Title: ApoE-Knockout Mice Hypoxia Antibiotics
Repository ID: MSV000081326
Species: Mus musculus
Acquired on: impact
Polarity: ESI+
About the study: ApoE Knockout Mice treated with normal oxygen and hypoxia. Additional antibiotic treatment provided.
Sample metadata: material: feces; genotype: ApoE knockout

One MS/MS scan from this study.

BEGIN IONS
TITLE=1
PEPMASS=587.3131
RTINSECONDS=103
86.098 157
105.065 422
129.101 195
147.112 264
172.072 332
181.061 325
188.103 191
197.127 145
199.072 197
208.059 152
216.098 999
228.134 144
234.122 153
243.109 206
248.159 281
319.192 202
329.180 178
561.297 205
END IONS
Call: Low-mass fragments fit 147.112 C6H15N2O2+, 105.065 C3H9N2O2+.
